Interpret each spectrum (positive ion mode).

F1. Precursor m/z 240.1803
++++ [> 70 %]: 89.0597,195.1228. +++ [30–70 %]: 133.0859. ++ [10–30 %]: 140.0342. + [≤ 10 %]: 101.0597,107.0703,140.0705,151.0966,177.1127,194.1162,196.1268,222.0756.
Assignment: [M+NH4]+ of C10H22O5, probably 3,6,9,12-Tetraoxatetradecan-1-ol, CCOCCOCCOCCOCCO. Elutes at 0.4 min.
Peaks:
- 195.1228 C8H19O5+ (loss of C2H7N)
- 177.1127 C8H17O4+ (loss of C2H9NO)
- 151.0966 C6H15O4+ from *OCCOCCOCCO
- 107.0703 C4H11O3+ from *OCCOCCO
- 101.0597 C5H9O2+
- 89.0597 C4H9O2+
Possible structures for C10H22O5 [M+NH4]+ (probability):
- 3,6,9,12-Tetraoxatetradecan-1-ol, CCOCCOCCOCCOCCO: 70%
- not listed: 30%

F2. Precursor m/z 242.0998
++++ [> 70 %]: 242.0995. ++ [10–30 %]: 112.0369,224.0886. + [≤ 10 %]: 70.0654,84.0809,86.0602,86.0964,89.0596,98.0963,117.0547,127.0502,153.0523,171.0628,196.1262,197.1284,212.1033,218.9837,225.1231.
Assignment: [M+Na]+ of C9H17NO5, probably pantothenic acid, CC(C)(CO)C(O)C(=O)NCCC(=O)O. Elutes at 0.4 min.
Peaks:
- 242.0995 C9H17NNaO5+ precursor
- 224.0886 C9H15NNaO4+ (loss of H2O)
- 171.0628 C6H12NaO4+ (loss of C3H5NO)
- 153.0523 C6H10NaO3+ (loss of C3H7NO2)
- 117.0547 C5H9O3+
- 112.0369 C3H7NNaO2+
- 98.0963 C6H12N+
- 89.0596 C4H9O2+
- 86.0964 C5H12N+
- 86.0602 C4H8NO+
- 84.0809 C5H10N+
- 70.0654 C4H8N+
Possible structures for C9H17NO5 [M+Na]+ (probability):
- pantothenic acid, CC(C)(CO)C(O)C(=O)NCCC(=O)O: 80%
- not listed: 20%

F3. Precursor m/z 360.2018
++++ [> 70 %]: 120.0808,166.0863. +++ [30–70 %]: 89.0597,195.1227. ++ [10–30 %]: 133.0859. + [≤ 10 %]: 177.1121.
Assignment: Ranked ion formulas (unconfirmed): C17H30NO7+ 0.82. Under C17H30NO7+: fragment formulas: 195.1227 C8H19O5+, 177.1121 C8H17O4+, 166.0863 C9H12NO2+, 89.0597 C4H9O2+. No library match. Elutes at 0.4 min.

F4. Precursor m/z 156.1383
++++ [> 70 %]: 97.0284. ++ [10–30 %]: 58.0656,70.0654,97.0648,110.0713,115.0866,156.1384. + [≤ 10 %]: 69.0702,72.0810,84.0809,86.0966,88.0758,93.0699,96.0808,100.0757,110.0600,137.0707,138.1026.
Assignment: Ion formula probably C9H18NO+. Much of the strong signal is not assigned to this ion. Elutes at 0.5 min.

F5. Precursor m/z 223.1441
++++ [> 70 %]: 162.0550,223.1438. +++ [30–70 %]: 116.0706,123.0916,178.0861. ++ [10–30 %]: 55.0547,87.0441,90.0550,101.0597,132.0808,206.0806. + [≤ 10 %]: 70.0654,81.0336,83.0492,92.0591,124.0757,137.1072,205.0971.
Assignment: Ion formula C12H19N2O2+; adduct and structure open. A better scan would help confirm this. Elutes at 0.5 min.
Peaks:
- 223.1438 C12H19N2O2+ precursor
- 178.0861 C10H12NO2+ (loss of C2H7N)
- 137.1072 C8H13N2+ (loss of C4H6O2)
- 132.0808 C9H10N+ (loss of C3H9NO2)
- 124.0757 C7H10NO+ (loss of C5H9NO)
- 123.0916 C7H11N2+
- 116.0706 C5H10NO2+
- 101.0597 C5H9O2+
- 90.0550 C3H8NO2+
- 87.0441 C4H7O2+
- 83.0492 C5H7O+
- 81.0336 C5H5O+
- 70.0654 C4H8N+
- 55.0547 C4H7+

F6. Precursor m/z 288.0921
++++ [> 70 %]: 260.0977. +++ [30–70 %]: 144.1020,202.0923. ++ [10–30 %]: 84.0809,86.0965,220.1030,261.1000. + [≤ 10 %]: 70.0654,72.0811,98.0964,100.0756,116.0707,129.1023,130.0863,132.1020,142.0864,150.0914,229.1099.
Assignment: Neutral losses: CO to 260.0977, C3H2O3 to 202.0923. Fragments with one fitting formula: 144.1020 C7H14NO2+, 142.0864 C7H12NO2+, 132.1020 C6H14NO2+, 86.0965 C5H12N+, 84.0809 C5H10N+, 72.0811 C4H10N+, 70.0654 C4H8N+. Often a marker: 86.0965 (leucine or isoleucine immonium); isomers are possible. Formula: undetermined. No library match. Elutes at 0.5 min.

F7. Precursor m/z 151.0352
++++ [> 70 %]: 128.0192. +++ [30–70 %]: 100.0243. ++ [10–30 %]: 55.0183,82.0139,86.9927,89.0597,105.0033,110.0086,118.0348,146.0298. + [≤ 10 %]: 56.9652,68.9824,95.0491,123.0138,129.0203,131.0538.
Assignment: Reads as magnesium adduct ion (MgC5H7N2O2+). Elutes at 0.5 min.

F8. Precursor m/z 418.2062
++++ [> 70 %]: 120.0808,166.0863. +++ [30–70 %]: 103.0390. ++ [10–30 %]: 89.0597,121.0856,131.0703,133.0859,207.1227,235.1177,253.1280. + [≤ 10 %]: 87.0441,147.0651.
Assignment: Ranked ion formulas (unconfirmed): C19H32NO9+ 0.82. The first would be C19H28O9 as [M+NH4]+. Under C19H32NO9+: assigned ions: 253.1280 C10H21O7+, 235.1177 C10H19O6+, 207.1227 C9H19O5+, 166.0863 C9H12NO2+, 147.0651 C6H11O4+, 131.0703 C6H11O3+, 103.0390 C4H7O3+, 89.0597 C4H9O2+, 87.0441 C4H7O2+. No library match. Elutes at 0.5 min.

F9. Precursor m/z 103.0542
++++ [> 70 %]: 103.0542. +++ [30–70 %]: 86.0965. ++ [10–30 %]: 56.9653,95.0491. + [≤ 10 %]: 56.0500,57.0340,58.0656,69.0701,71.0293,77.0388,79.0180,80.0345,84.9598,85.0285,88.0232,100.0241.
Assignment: Formula: undetermined. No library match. Elutes at 0.5 min.

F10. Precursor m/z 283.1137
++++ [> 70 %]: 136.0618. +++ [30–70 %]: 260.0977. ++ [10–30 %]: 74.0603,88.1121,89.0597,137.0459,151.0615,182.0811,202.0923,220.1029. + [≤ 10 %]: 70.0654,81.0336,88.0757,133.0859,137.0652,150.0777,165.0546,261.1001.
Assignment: Fragments with one fitting formula: 89.0597 C4H9O2+, 88.0757 C4H10NO+, 81.0336 C5H5O+, 74.0603 C3H8NO+, 70.0654 C4H8N+. Often a marker: 89.0597 (polyethylene glycol unit); isomers are possible. Formula: undetermined. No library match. Elutes at 0.5 min.

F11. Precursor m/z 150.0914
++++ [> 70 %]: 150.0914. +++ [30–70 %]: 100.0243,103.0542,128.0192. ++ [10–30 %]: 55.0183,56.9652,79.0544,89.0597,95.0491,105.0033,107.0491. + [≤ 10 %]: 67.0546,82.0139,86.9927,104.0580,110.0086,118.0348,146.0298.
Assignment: Ion formula probably C9H12NO+. Elutes at 0.5 min.

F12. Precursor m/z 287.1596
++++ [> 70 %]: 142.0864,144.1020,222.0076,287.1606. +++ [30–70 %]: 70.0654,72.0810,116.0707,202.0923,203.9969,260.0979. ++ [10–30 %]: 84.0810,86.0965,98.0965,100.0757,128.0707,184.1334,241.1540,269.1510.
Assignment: Ion C13H23N2O5+, likely [M+H]+ of C13H22N2O5; structure open. Class: Carboxylic acids and derivatives. Elutes at 0.5 min.
Peaks:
- 287.1606 C13H23N2O5+ precursor
- 269.1510 C13H21N2O4+ (loss of H2O)
- 241.1540 C12H21N2O3+ (loss of CH2O2)
- 184.1334 C10H18NO2+
- 144.1020 C7H14NO2+
- 142.0864 C7H12NO2+
- 128.0707 C6H10NO2+
- 116.0707 C5H10NO2+
- 100.0757 C5H10NO+
- 98.0965 C6H12N+
- 86.0965 C5H12N+
- 84.0810 C5H10N+
- 72.0810 C4H10N+
- 70.0654 C4H8N+

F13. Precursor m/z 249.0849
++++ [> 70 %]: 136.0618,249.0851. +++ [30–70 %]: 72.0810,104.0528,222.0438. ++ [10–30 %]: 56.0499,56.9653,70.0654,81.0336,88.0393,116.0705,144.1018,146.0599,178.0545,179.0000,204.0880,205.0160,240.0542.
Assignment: Ion formula C10H14N2NaO4+; adduct and structure open. This ion alone may not settle the call. Elutes at 0.5 min.

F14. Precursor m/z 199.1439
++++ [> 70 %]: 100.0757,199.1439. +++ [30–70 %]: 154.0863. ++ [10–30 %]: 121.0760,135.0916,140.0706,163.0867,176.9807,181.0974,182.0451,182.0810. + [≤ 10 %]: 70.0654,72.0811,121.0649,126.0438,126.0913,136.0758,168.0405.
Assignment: Ion formula probably C10H19N2O2+. Elutes at 0.5 min.
Peaks:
- 199.1439 C10H19N2O2+ precursor
- 154.0863 C8H12NO2+ (loss of C2H7N)
- 140.0706 C7H10NO2+ (loss of C3H9N)
- 136.0758 C8H10NO+ (loss of C2H9NO)
- 135.0916 C8H11N2+ (loss of C2H8O2)
- 126.0913 C7H12NO+ (loss of C3H7NO)
- 121.0760 C7H9N2+ (loss of C3H10O2)
- 121.0649 C8H9O+ (loss of C2H10N2O)
- 100.0757 C5H10NO+ (loss of C5H9NO)
- 72.0811 C4H10N+
- 70.0654 C4H8N+

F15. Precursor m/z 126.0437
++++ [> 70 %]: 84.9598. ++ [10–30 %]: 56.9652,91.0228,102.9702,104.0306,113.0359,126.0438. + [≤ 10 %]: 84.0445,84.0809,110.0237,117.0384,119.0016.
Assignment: Fragments with one fitting formula: 110.0237 C5H4NO2+, 84.0445 C4H6NO+. Formula: undetermined. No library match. Elutes at 0.5 min.

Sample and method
Species: Homo sapiens
MS platform: Q Exactive
Study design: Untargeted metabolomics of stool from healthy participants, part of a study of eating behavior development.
Method: C18 RP-UHPLC, Q Exactive, positive mode
Extract: ethanol-water (9:1)
Clinical group: healthy
Material: stool
Data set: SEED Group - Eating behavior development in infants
Tags: Metabolomics
